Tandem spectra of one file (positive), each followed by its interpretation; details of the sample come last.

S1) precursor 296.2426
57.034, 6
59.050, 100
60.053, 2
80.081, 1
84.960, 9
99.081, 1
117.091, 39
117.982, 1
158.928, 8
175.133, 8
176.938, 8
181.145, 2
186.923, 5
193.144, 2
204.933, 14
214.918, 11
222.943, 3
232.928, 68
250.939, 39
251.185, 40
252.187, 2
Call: Tentatively CCOCC(C)OCC(C)OCC(C)OCC(C)O or a related isomer (C14H30O5, [M+NH4]+). Elutes at 2.8 min.
Annotated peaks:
251.185 C12H27O5+ (C2H7N lost)
117.091 C6H13O2+ (C8H21NO3 lost)
59.050 C3H7O+
57.034 C3H5O+
Structure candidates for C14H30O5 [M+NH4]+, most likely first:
CCOCC(C)OCC(C)OCC(C)OCC(C)O (39%)
2-[2-[2-(2-ethoxypropoxy)propoxy]propoxy]propan-1-ol, CCOC(C)COC(C)COC(C)COC(C)CO (23%)
none of these (38%)

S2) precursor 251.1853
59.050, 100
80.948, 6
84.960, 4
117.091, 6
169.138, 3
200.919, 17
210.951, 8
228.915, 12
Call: Tentatively Tetrapropylene glycol, CC(O)COC(C)COC(C)COC(C)CO (C12H26O5, [M+H]+). Class: Organooxygen compounds. Elutes at 3.0 min.
Annotated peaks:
117.091 C6H13O2+ (C6H14O3 lost)
59.050 C3H7O+ (C9H20O4 lost)
Structure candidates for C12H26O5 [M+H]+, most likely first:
Tetrapropylene glycol, CC(O)COC(C)COC(C)COC(C)CO (62%)
CC(O)COC(C)COCC(C)OCC(C)O (5%)
none of these (33%)

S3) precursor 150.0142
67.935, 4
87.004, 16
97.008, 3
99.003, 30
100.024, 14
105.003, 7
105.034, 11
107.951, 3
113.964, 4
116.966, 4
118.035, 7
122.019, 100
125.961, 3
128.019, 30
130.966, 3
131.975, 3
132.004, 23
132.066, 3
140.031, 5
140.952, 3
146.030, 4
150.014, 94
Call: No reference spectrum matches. No formula scored well. Mass differences fit H2O to 132.004, CO to 122.019. Elutes at 3.2 min.

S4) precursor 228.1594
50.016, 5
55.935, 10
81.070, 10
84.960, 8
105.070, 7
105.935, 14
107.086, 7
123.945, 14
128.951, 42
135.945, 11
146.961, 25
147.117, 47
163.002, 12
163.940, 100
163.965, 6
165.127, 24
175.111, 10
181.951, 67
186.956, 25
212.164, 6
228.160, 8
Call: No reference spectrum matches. No formula scored well. Elutes at 3.4 min.

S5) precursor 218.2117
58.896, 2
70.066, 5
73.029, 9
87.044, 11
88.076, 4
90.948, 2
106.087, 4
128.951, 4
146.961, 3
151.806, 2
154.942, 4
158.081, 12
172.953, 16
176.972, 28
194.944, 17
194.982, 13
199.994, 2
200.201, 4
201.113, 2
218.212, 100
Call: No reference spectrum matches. No formula scored well. Mass differences fit H2O to 200.201. Elutes at 3.4 min.

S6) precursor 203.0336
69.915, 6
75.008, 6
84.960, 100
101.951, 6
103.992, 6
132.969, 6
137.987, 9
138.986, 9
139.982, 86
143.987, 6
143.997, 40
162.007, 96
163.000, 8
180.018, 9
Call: Probably not a sample metabolite as such: calcium adduct ion, CaC5H11N2O4+. Elutes at 3.5 min.

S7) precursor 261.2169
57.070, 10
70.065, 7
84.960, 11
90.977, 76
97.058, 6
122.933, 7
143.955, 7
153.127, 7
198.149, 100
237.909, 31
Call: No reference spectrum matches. No formula scored well. Elutes at 3.6 min.

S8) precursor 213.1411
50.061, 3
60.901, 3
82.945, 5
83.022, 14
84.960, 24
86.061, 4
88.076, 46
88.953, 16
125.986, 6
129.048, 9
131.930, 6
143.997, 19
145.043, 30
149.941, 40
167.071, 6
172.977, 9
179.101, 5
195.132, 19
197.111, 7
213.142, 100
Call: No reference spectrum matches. No formula scored well. Mass differences fit H2O to 195.132. Elutes at 3.6 min.

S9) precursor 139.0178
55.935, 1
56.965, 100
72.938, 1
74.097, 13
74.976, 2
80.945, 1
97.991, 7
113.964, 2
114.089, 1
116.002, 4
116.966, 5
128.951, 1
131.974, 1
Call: Likely inorganic or metal-containing ion. Elutes at 3.7 min.

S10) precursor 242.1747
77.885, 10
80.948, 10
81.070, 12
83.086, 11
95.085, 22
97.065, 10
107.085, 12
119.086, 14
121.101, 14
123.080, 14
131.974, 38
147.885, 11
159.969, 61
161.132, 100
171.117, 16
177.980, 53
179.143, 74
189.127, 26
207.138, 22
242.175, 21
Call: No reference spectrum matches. No formula scored well. Mass differences fit H2O + NH3 to 207.138. Elutes at 3.8 min.

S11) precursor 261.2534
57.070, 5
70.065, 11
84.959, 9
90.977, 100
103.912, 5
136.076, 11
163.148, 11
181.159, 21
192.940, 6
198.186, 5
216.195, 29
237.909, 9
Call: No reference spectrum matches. No formula scored well. Mass differences fit C2H7N to 216.195. Elutes at 4.1 min.

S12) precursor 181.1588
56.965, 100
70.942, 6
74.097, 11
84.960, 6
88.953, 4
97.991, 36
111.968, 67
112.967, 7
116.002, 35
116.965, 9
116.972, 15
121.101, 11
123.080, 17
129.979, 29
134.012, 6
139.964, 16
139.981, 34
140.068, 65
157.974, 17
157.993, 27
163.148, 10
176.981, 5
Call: Tentative composition C12H21O+. This ion alone may not settle the call. Some main peaks are unassigned, so the spectrum may be mixed. Elutes at 4.1 min.

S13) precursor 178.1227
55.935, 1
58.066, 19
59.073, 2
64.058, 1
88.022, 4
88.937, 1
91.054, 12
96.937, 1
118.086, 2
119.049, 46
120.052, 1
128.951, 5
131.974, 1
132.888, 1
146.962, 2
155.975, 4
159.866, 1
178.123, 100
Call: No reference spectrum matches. Candidate ion formulas, none certain: C11H16NO+ 0.55. If right, neutral C11H15NO, [M+H]+. If C11H16NO+: fragments: 119.049 C8H7O+, 91.054 C7H7+, 58.066 C3H8N+. Mass differences fit C3H9N to 119.049. Elutes at 4.1 min.

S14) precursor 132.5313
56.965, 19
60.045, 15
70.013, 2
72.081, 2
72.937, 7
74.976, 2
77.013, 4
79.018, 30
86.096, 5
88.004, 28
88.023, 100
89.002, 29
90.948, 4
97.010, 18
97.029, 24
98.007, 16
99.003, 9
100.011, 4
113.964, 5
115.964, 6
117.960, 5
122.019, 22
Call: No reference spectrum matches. No formula scored well. Elutes at 4.1 min.

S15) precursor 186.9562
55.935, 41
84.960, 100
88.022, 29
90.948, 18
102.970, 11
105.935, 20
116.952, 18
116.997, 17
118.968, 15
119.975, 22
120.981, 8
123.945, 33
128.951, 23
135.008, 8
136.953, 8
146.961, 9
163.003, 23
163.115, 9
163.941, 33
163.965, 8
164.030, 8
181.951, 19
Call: Likely inorganic or metal-containing ion. Elutes at 4.1 min.

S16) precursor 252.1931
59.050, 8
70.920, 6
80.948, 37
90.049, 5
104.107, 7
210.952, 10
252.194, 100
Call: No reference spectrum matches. No formula scored well. Elutes at 4.5 min.

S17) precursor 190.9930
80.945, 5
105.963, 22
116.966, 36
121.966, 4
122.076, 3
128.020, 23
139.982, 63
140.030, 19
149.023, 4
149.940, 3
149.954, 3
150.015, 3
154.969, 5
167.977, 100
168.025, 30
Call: Likely inorganic or metal-containing ion. Elutes at 4.5 min.

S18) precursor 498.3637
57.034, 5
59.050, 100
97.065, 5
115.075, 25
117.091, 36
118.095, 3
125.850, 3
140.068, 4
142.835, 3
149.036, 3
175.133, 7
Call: Likely formula C24H48O9 ([M+NH4]+, ion C24H52NO9+). Elutes at 4.7 min.
Annotated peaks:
175.133 C9H19O3+
117.091 C6H13O2+
115.075 C6H11O2+
97.065 C6H9O+
59.050 C3H7O+
57.034 C3H5O+

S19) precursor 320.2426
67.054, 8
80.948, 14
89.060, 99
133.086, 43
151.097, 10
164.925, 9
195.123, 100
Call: Likely formula C16H30O5 ([M+NH4]+, ion C16H34NO5+). Elutes at 4.7 min.
Annotated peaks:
195.123 C8H19O5+ (C8H15N lost)
151.097 C6H15O4+ (C10H19NO lost)
133.086 C6H13O3+ (C10H21NO2 lost)
89.060 C4H9O2+
67.054 C5H7+
Structure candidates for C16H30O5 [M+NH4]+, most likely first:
2-[2-[2-(2-octa-2,7-dienoxyethoxy)ethoxy]ethoxy]ethanol, C=CCCCC=CCOCCOCCOCCOCCO (18%)
OCCOCCOCCOCCOC1CCC=CCCC1 (in silico) (4%)
none of these (78%)

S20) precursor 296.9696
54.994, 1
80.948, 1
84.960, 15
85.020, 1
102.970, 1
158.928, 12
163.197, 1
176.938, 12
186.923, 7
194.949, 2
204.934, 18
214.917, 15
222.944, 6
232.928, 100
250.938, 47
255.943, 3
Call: Likely inorganic or metal-containing ion. Elutes at 5.0 min.

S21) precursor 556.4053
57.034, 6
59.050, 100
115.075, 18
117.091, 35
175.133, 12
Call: Likely formula C27H54O10 ([M+NH4]+, ion C27H58NO10+). Class: Organooxygen compounds. This scan alone may not settle the call. Elutes at 5.0 min.
Annotated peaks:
175.133 C9H19O3+
117.091 C6H13O2+
115.075 C6H11O2+
59.050 C3H7O+
57.034 C3H5O+
Structure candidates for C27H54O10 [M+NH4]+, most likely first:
CC(O)COC(C)COC(C)COC(C)COC(C)COC(C)COC(C)COC(C)COCC1CO1 (in silico) (10%)
CC(CO)OCC(C)OCC(C)OCC(C)OCC(C)OCC(C)OCC(C)OCC(C)OCC1CO1 (in silico) (3%)
none of these (87%)

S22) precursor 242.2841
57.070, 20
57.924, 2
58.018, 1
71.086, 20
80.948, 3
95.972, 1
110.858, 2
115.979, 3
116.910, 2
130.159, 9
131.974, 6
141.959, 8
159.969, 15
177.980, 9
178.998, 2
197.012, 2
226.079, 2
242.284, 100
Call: Ion formula C16H36N+; adduct and structure open. This scan alone may not settle the call. Elutes at 5.2 min.

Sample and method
Instrument: Q Exactive
Study design: Commercial baby formula products were profiled by untargeted LC-MS/MS as part of a food metabolomics project. The design is a small set of different formula products plus a solvent blank, without replicates.
Run type: blank
Method: C18 RP-UHPLC, positive mode, Q Exactive
Study: FOOD Project - Baby Formula
